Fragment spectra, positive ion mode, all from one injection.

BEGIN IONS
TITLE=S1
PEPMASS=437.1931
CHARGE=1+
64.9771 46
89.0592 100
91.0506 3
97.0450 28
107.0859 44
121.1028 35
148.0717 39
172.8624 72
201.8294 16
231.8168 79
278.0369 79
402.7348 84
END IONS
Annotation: Ion formula probably C24H30NaO6+. This scan alone may not settle the call. Much of the strong signal is not assigned to this ion. tR 344 s.

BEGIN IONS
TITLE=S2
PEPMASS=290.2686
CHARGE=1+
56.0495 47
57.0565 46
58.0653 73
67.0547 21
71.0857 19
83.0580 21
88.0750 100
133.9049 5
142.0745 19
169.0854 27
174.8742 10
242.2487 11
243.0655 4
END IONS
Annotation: The ion is C16H36NO3+. tR 339 s.
Assigned peaks: 56.0495: C3H6N+; 58.0653: C3H8N+; 67.0547: C5H7+; 71.0857: C5H11+; 88.0750: C4H10NO+; 242.2487: C15H32NO+ (loss of CH4O2)
Possible structures (probability): 16-hydroxypalmitic acid, O=C(O)CCCCCCCCCCCCCCCO as [M+NH4]+ (0.30); hydroxyhexadecanoate, CCCCCCCCCCCCCCC(O)C(=O)O as [M+NH4]+ (0.11); 3-[2-hydroxydodecyl(methyl)amino]propane-1,2-diol, CCCCCCCCCCC(O)CN(C)CC(O)CO as [M+H]+ (0.04); not listed (0.55)

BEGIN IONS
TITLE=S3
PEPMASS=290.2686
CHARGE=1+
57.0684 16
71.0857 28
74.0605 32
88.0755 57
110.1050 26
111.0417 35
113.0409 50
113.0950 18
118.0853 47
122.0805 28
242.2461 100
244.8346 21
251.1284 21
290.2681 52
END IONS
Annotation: The ion is C16H36NO3+. This scan alone may not settle the call. tR 341 s.

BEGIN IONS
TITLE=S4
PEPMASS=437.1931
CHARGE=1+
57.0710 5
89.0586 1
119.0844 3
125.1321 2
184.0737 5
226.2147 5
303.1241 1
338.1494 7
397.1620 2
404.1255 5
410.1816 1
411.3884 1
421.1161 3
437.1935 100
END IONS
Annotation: Precursor loses HCN to 410.1816. By mass alone: 125.1321 C9H17+. No confident formula. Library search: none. tR 350 s.

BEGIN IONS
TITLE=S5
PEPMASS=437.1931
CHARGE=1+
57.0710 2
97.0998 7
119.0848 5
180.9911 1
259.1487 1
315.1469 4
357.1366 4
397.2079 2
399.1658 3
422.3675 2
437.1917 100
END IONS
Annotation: Ion formula probably C24H30NaO6+. This scan alone may not settle the call. tR 342 s.

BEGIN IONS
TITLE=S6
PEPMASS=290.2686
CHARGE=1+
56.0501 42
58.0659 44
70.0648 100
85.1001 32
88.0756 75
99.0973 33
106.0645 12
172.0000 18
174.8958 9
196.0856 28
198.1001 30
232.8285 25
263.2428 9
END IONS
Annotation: C16H36NO3+; most likely C16H35NO3 as [M+H]+. No structure assigned. tR 349 s.
Assigned peaks: 56.0501: C3H6N+; 58.0659: C3H8N+; 70.0648: C4H8N+; 88.0756: C4H10NO+
Possible structures (probability): 2-[2-hydroxyethyl(3-nonoxypropyl)amino]ethanol, CCCCCCCCCOCCCN(CCO)CCO as [M+H]+ (0.38); 16-hydroxypalmitic acid, O=C(O)CCCCCCCCCCCCCCCO as [M+NH4]+ (0.04); not listed (0.58)

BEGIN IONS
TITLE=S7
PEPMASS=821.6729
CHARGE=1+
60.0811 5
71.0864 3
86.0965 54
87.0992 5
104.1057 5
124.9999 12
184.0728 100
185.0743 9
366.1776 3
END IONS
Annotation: Ion formula probably C45H94N2O8P+. tR 353 s.
Assigned peaks: 60.0811: C3H10N+; 86.0965: C5H12N+; 124.9999: C2H6O4P+; 184.0728: C5H15NO4P+

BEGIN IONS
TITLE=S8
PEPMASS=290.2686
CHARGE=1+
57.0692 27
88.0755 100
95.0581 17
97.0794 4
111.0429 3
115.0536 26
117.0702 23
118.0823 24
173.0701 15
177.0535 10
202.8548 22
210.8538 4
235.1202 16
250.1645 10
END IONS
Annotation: Ion formula probably C16H36NO3+. tR 350 s.

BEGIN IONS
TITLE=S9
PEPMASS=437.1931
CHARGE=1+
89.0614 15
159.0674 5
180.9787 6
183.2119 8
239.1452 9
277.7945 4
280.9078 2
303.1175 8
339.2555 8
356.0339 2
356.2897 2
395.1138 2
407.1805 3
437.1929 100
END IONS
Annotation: Ion formula probably C24H30NaO6+. This scan alone may not settle the call. tR 341 s.

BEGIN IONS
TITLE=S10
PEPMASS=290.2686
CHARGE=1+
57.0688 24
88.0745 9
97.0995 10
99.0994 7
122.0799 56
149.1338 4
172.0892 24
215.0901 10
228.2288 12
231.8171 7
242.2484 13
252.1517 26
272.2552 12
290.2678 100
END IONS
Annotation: Ion formula probably C16H36NO3+. tR 345 s.

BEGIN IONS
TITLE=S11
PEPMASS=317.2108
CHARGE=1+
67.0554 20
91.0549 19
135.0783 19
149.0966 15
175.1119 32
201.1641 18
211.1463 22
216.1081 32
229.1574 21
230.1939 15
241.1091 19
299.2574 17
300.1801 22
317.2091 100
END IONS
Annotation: The ion is C20H29O3+. tR 343 s.

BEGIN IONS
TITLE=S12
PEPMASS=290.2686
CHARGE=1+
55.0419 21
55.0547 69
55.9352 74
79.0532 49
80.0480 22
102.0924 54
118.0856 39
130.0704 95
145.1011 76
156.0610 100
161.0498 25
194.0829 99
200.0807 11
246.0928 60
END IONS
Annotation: The ion is C16H36NO3+. This scan alone may not settle the call. Much of the strong signal is not assigned to this ion. tR 350 s.

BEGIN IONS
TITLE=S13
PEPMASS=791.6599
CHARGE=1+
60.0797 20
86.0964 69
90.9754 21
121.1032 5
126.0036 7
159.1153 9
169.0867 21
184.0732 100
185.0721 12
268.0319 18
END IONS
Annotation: Ion formula probably C44H92N2O7P+. This scan alone may not settle the call. tR 347 s.
Assigned peaks: 86.0964: C5H12N+; 169.0867: C9H13O3+; 184.0732: C5H15NO4P+

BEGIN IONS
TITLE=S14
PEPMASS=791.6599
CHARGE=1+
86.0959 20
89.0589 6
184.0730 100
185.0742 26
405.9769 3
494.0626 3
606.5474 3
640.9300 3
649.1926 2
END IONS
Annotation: Ion formula probably C44H92N2O7P+. tR 347 s.
Assigned peaks: 86.0959: C5H12N+; 184.0730: C5H15NO4P+

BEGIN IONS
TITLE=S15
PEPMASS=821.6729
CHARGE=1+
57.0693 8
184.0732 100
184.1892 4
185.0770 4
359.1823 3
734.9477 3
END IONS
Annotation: C45H94N2O8P+; most likely C45H93N2O8P as [M+H]+. No structure assigned. Class: Glycerophospholipids. tR 343 s.
Assigned peaks: 57.0693: C4H9+; 184.0732: C5H15NO4P+

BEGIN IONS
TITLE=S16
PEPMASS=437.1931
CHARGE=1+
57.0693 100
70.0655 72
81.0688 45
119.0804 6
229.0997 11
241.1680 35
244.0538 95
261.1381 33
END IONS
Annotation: By mass alone: 70.0655 C4H8N+, 57.0693 C4H9+. Commonly read as 70.0655 (proline immonium), though other structures fit. Ranked ion formulas (unconfirmed): C22H33N2O3S2+ 0.09. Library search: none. tR 345 s.

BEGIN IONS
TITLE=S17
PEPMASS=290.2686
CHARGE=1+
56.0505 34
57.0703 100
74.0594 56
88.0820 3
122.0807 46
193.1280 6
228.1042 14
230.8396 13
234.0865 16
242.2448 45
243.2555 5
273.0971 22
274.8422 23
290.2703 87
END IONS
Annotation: C16H36NO3+; most likely C16H35NO3 as [M+H]+. No structure assigned. tR 340 s.
Assigned peaks: 57.0703: C4H9+; 74.0594: C3H8NO+; 122.0807: C4H12NO3+ (loss of C12H24); 290.2703: C16H36NO3+ (precursor)
Possible structures for C16H32O3 [M+NH4]+ (probability): hydroxyhexadecanoate, CCCCCCCCCCCCCCC(O)C(=O)O (0.17); not listed (0.83)

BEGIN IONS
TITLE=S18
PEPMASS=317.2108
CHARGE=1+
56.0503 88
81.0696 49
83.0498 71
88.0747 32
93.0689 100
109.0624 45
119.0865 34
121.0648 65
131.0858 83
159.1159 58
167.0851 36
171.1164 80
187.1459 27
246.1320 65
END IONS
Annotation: C20H29O3+; most likely C20H28O3 as [M+H]+. No structure assigned. tR 343 s.
Assigned peaks: 81.0696: C6H9+; 83.0498: C5H7O+; 93.0689: C7H9+; 121.0648: C8H9O+ (loss of C12H20O2); 131.0858: C10H11+ (loss of C10H18O3); 159.1159: C12H15+ (loss of C8H14O3); 167.0851: C13H11+ (loss of C7H18O3); 171.1164: C13H15+ (loss of C7H14O3)
Possible structures for C20H28O3 [M+H]+ (probability): Gestronol, CC(=O)C1(O)CCC2C3CCC4=CC(=O)CCC4C3CCC21C (0.31); CCC12CC(C)(O)C3C4CCC(=O)C=C4CCC3C1CCC2=O (0.05); CC(=O)C1CCC2C3CCC4=CC(=O)CCC4(C)C3OCC12C (0.03); not listed (0.61)

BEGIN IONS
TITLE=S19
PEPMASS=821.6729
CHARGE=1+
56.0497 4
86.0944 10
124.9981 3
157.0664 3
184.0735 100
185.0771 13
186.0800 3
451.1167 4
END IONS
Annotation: C45H94N2O8P+; most likely C45H93N2O8P as [M+H]+. No structure assigned. Class: Glycerophospholipids. tR 343 s.
Assigned peaks: 184.0735: C5H15NO4P+

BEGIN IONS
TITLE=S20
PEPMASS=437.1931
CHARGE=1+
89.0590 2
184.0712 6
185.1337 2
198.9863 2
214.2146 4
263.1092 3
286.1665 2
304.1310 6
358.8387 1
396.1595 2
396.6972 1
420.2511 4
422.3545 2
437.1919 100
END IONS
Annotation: By mass alone: 89.0590 C4H9O2+. Commonly read as 89.0590 (polyethylene glycol unit), though other structures fit. No confident formula. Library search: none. tR 353 s.

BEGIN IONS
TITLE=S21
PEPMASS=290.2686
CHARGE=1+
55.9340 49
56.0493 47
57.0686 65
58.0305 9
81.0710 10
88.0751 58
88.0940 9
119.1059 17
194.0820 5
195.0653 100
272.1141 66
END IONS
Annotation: Ion formula probably C16H36NO3+. Much of the strong signal is not assigned to this ion. tR 349 s.

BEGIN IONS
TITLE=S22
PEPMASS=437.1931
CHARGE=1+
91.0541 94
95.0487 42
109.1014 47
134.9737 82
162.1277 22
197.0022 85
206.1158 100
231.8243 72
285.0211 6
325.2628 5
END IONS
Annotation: Ion formula probably C24H30NaO6+. This scan alone may not settle the call. tR 349 s.
Assigned peaks: 91.0541: C7H7+; 95.0487: C6H7O+; 109.1014: C8H13+

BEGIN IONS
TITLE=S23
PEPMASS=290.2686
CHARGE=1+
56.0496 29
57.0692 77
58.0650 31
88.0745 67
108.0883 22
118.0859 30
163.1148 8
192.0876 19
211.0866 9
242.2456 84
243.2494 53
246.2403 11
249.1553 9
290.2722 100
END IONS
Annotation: By mass alone: 118.0859 C5H12NO2+, 58.0650 C3H8N+, 57.0692 C4H9+, 56.0496 C3H6N+. No confident formula. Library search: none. tR 346 s.

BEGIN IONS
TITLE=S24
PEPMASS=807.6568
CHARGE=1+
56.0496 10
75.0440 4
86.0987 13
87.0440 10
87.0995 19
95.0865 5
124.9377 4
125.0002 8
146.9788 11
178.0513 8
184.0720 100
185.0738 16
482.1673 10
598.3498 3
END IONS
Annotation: The ion is C44H92N2O8P+. Class: Glycerophospholipids. This scan alone may not settle the call. tR 348 s.
Assigned peaks: 56.0496: C3H6N+; 75.0440: C3H7O2+; 87.0440: C4H7O2+; 95.0865: C7H11+; 125.0002: C2H6O4P+; 184.0720: C9H12O4+•

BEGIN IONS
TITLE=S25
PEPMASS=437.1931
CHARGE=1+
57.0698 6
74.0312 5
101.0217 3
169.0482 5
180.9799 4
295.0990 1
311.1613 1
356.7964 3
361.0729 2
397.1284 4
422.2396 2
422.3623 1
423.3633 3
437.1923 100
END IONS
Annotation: Ion formula probably C24H30NaO6+. This scan alone may not settle the call. tR 351 s.

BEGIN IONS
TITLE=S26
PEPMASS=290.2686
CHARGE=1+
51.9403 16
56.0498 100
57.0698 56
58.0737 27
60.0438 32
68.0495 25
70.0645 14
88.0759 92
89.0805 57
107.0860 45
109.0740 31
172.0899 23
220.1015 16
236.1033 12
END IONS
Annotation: Ion formula probably C16H36NO3+. tR 345 s.
Assigned peaks: 56.0498: C3H6N+; 57.0698: C4H9+; 60.0438: C2H6NO+; 68.0495: C4H6N+; 70.0645: C4H8N+; 88.0759: C4H10NO+; 107.0860: C8H11+ (loss of C8H25NO3)
Possible structures for C16H32O3 [M+NH4]+ (probability): 16-hydroxypalmitic acid, O=C(O)CCCCCCCCCCCCCCCO (0.30); not listed (0.70)

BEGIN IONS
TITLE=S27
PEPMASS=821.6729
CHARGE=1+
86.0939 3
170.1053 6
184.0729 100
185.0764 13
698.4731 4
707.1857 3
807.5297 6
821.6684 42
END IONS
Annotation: C45H94N2O8P+; most likely C45H93N2O8P as [M+H]+. No structure assigned. Class: Glycerophospholipids. tR 353 s.
Assigned peaks: 184.0729: C5H15NO4P+; 821.6684: C45H94N2O8P+ (precursor)

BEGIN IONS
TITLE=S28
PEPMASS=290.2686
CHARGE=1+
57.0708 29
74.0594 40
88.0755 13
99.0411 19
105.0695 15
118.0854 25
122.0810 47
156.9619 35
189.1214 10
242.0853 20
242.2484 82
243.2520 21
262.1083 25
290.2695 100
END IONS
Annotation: C16H36NO3+; most likely C16H35NO3 as [M+H]+. No structure assigned. tR 354 s.
Assigned peaks: 57.0708: C4H9+; 74.0594: C3H8NO+; 88.0755: C4H10NO+; 105.0695: C8H9+ (loss of C8H27NO3); 118.0854: C5H12NO2+ (loss of C11H24O); 122.0810: C4H12NO3+ (loss of C12H24); 242.2484: C15H32NO+ (loss of CH4O2); 290.2695: C16H36NO3+ (precursor)

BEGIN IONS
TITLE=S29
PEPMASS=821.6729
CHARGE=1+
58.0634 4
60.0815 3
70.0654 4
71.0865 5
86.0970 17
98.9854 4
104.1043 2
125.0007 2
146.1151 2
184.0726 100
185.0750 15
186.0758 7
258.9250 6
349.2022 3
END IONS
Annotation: Ion formula probably C45H94N2O8P+. tR 344 s.
Assigned peaks: 86.0970: C5H12N+; 184.0726: C5H15NO4P+

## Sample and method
Source: Tunicata
MS platform: 6545 Q-TOF LC/MS
Preparation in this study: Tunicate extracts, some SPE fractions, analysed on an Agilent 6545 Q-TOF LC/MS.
Material: tunicate
Method: Agilent 6545 Q-TOF LC/MS
Data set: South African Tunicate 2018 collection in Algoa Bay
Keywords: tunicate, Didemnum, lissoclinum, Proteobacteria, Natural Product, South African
